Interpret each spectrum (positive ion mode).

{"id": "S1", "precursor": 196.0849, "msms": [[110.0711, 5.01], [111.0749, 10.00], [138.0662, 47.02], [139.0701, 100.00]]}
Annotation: Low-mass fragments fit 138.0662 C6H8N3O+.

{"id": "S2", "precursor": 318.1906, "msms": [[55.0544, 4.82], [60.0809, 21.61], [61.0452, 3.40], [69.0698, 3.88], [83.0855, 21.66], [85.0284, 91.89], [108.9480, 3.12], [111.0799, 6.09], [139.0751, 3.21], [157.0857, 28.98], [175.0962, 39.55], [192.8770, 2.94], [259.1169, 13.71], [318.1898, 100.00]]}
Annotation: A weak lead: CAR 8:1;O2, C15H27NO6, [M+H]+.
Assigned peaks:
  m/z 318.1898 C15H28NO6+ (precursor)
  m/z 259.1169 C12H19O6+
  m/z 175.0962 C8H15O4+
  m/z 157.0857 C8H13O3+
  m/z 111.0799 C7H11O+
  m/z 85.0284 C4H5O2+
  m/z 83.0855 C6H11+
  m/z 69.0698 C5H9+
  m/z 60.0809 C3H10N+
  m/z 55.0544 C4H7+

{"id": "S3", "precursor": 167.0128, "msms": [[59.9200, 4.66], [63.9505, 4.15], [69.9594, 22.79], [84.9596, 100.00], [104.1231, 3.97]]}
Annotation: Likely inorganic or metal-containing ion.

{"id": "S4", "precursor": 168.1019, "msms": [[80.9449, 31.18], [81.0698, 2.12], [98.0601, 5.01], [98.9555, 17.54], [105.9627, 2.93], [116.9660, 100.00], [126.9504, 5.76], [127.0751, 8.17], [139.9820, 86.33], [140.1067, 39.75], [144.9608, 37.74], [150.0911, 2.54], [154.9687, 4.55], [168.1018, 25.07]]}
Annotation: Ion formula probably C9H14NO2+. Some main peaks are unassigned, so the spectrum may be mixed.

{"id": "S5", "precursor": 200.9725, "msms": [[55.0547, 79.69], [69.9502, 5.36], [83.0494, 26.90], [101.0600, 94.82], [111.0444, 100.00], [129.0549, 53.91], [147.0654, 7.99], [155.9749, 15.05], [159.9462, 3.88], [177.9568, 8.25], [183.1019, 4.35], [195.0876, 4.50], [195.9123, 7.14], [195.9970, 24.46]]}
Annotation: Unknown.

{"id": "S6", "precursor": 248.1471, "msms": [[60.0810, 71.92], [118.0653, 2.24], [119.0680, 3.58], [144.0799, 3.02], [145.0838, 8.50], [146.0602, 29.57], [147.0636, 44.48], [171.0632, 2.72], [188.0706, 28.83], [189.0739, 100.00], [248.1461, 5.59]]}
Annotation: Mass differences fit C3H9N to 189.0739. Low-mass fragments fit 60.0810 C3H10N+.

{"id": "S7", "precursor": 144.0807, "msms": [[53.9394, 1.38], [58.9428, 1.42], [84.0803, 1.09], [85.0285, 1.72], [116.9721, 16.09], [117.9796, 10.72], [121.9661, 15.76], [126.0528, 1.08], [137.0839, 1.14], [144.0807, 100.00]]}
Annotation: No confident match or formula.

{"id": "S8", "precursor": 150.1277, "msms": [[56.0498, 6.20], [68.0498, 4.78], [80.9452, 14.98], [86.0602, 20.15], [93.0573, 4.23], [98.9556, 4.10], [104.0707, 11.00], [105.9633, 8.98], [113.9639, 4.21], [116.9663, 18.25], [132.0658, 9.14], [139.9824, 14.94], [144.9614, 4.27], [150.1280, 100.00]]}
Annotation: Ion formula probably C10H16N+.
